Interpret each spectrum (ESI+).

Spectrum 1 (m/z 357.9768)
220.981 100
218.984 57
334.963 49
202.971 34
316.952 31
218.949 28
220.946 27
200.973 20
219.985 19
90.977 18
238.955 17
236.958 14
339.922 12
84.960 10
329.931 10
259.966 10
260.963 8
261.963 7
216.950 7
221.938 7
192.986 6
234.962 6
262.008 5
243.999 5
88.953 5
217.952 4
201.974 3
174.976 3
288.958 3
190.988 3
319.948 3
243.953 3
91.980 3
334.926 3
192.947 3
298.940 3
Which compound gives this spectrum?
Reads as inorganic or metal-containing ion. tR 0.6 min.

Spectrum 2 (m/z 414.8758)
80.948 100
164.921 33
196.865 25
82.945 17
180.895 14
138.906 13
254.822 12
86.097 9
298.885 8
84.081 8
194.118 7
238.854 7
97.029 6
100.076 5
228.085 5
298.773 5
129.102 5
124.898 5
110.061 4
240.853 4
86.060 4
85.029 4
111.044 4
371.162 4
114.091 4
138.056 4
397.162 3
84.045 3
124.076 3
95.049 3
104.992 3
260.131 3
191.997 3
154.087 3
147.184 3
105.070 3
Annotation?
Small ions: 100.076 C5H10NO+, 97.029 C5H5O2+, 86.097 C5H12N+, 84.081 C5H10N+. tR 0.6 min.

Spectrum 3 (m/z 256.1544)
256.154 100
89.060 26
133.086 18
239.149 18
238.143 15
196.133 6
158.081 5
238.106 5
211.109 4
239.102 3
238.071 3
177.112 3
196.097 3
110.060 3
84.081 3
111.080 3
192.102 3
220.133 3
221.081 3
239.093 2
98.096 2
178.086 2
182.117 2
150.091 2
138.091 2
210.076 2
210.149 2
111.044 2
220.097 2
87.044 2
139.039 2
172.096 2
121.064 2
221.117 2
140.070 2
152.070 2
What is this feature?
Ion formula probably C13H22NO4+. tR 1.5 min.
Assigned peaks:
  256.154: C13H22NO4+ precursor
  221.117: C13H17O3+ loss of H2O + NH3
  220.133: C13H18NO2+ loss of 2 H2O
  210.149: C12H20NO2+ loss of CH2O2
  196.133: C11H18NO2+ loss of C2H4O2
  196.097: C10H14NO3+ loss of C3H8O
  192.102: C11H14NO2+ loss of C2H8O2
  182.117: C10H16NO2+ loss of C3H6O2
  178.086: C10H12NO2+ loss of C3H10O2
  177.112: C8H17O4+ loss of C5H5N
  158.081: C7H12NO3+ loss of C6H10O
  152.070: C8H10NO2+
  150.091: C9H12NO+
  140.070: C7H10NO2+
  139.039: C7H7O3+
  138.091: C8H12NO+
  121.064: C8H9O+
  111.080: C7H11O+
  111.044: C6H7O2+
  110.060: C6H8NO+
  98.096: C6H12N+
  89.060: C4H9O2+
  87.044: C4H7O2+
  84.081: C5H10N+

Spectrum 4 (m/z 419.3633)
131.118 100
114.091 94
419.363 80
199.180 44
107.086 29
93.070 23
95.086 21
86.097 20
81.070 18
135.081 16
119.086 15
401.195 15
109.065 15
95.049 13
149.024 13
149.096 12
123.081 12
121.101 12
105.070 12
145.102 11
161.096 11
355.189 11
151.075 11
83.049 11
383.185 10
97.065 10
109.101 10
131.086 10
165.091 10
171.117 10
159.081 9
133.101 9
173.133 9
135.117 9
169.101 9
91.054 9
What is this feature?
Likely formula C26H46N2O2 ([M+H]+, ion C26H47N2O2+). tR 7.3 min.
Assigned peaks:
  419.363: C26H47N2O2+ precursor
  199.180: C11H23N2O+
  173.133: C13H17+
  171.117: C13H15+
  169.101: C13H13+
  165.091: C10H13O2+
  161.096: C11H13O+
  159.081: C11H11O+
  151.075: C9H11O2+
  149.096: C10H13O+
  135.117: C10H15+
  135.081: C9H11O+
  131.118: C6H15N2O+
  131.086: C10H11+
  123.081: C8H11O+
  121.101: C9H13+
  119.086: C9H11+
  114.091: C6H12NO+
  109.101: C8H13+
  109.065: C7H9O+
  107.086: C8H11+
  105.070: C8H9+
  97.065: C6H9O+
  95.086: C7H11+
  95.049: C6H7O+
  93.070: C7H9+
  91.054: C7H7+
  86.097: C5H12N+
  83.049: C5H7O+
  81.070: C6H9+

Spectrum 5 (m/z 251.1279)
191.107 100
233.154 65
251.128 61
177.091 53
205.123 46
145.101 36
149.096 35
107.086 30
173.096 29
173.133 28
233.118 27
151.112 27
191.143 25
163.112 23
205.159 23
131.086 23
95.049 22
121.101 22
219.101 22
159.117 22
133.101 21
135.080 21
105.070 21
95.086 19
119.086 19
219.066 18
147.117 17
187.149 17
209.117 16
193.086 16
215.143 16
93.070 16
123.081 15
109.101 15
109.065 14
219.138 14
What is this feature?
Likely formula C14H18O4 ([M+H]+, ion C14H19O4+). tR 7.7 min.
Assigned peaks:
  251.128: C14H19O4+ precursor
  233.118: C14H17O3+ loss of H2O
  219.101: C13H15O3+ loss of CH4O
  209.117: C12H17O3+ loss of C2H2O
  205.123: C13H17O2+ loss of CH2O2
  193.086: C11H13O3+ loss of C3H6O
  191.107: C12H15O2+ loss of C2H4O2
  177.091: C11H13O2+ loss of C3H6O2
  173.133: C13H17+ loss of CH2O4
  173.096: C12H13O+ loss of C2H6O3
  163.112: C11H15O+ loss of C3H4O3
  159.117: C12H15+ loss of C2H4O4
  151.112: C10H15O+
  149.096: C10H13O+
  147.117: C11H15+
  135.080: C9H11O+
  131.086: C10H11+
  123.081: C8H11O+
  121.101: C9H13+
  119.086: C9H11+
  109.101: C8H13+
  109.065: C7H9O+
  107.086: C8H11+
  105.070: C8H9+
  95.086: C7H11+
  95.049: C6H7O+
  93.070: C7H9+

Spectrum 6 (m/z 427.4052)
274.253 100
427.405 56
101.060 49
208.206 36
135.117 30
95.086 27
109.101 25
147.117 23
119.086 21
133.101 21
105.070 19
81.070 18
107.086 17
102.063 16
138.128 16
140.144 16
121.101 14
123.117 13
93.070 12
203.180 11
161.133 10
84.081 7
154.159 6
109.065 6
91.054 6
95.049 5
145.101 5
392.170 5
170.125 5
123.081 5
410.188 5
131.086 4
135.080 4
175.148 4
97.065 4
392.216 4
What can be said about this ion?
Likely formula C29H50N2 ([M+H]+, ion C29H51N2+). tR 7.9 min.
Assigned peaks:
  427.405: C29H51N2+ precursor
  274.253: C19H32N+
  208.206: C14H26N+
  203.180: C15H23+
  175.148: C13H19+
  161.133: C12H17+
  154.159: C10H20N+
  147.117: C11H15+
  140.144: C9H18N+
  138.128: C9H16N+
  135.117: C10H15+
  131.086: C10H11+
  123.117: C9H15+
  121.101: C9H13+
  119.086: C9H11+
  109.101: C8H13+
  107.086: C8H11+
  105.070: C8H9+
  95.086: C7H11+
  93.070: C7H9+
  91.054: C7H7+
  84.081: C5H10N+
  81.070: C6H9+

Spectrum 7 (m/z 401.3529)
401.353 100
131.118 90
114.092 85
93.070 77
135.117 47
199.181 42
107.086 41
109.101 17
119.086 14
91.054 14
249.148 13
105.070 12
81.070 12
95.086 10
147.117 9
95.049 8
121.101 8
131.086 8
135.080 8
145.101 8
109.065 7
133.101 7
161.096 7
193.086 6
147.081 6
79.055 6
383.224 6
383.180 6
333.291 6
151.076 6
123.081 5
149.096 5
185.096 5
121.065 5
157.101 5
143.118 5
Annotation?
Formula candidates: C26H45N2O+ 0.76. If right, neutral C26H44N2O, [M+H]+. Under C26H45N2O+: peaks explained: 199.181 C11H23N2O+, 185.096 C13H13O+, 161.096 C11H13O+, 157.101 C12H13+, 149.096 C10H13O+, 147.117 C11H15+, 147.081 C10H11O+, 143.118 C7H15N2O+, 135.117 C10H15+, 135.080 C9H11O+, 131.118 C6H15N2O+, 131.086 C10H11+, 123.081 C8H11O+, 121.101 C9H13+, 121.065 C8H9O+, 119.086 C9H11+, 114.092 C6H12NO+, 109.101 C8H13+, 109.065 C7H9O+, 107.086 C8H11+, 105.070 C8H9+, 95.086 C7H11+, 95.049 C6H7O+, 93.070 C7H9+, 91.054 C7H7+, 81.070 C6H9+, 79.055 C6H7+. tR 9.0 min.

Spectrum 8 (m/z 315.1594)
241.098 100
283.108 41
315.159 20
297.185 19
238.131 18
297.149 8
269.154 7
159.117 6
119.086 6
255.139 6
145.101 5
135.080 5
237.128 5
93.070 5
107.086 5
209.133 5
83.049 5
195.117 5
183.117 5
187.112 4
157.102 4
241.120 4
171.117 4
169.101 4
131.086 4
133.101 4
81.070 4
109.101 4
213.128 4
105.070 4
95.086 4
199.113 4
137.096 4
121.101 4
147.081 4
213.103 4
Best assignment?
Ion formula probably C19H23O4+. Much of the strong signal is not assigned to this ion. tR 9.0 min.

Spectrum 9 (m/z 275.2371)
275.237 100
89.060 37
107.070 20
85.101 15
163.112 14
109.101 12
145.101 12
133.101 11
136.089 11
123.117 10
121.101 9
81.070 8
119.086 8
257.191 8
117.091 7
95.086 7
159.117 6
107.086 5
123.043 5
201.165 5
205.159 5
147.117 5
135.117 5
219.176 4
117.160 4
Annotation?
Ion formula C19H31O+; adduct and structure open. tR 10.8 min.
Assigned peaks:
  275.237: C19H31O+ precursor
  205.159: C14H21O+ loss of C5H10
  201.165: C15H21+ loss of C4H10O
  163.112: C11H15O+
  159.117: C12H15+
  147.117: C11H15+
  136.089: C9H12O+•
  135.117: C10H15+
  123.117: C9H15+
  121.101: C9H13+
  119.086: C9H11+
  109.101: C8H13+
  107.086: C8H11+
  95.086: C7H11+
  85.101: C6H13+
  81.070: C6H9+

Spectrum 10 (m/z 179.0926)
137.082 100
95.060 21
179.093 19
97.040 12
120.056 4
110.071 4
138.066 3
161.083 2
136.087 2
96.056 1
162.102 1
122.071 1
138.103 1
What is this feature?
Likely formula C8H10N4O ([M+H]+, ion C8H11N4O+). tR 11.4 min.
Assigned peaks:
  179.093: C8H11N4O+ precursor
  137.082: C6H9N4+ loss of C2H2O
  97.040: C4H5N2O+ loss of C4H6N2
  95.060: C5H7N2+ loss of C3H4N2O

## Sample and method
Source given for the study: Ocean Environmental Samples
Instrument: Q Exactive
Sample: method: Q Exactive
Data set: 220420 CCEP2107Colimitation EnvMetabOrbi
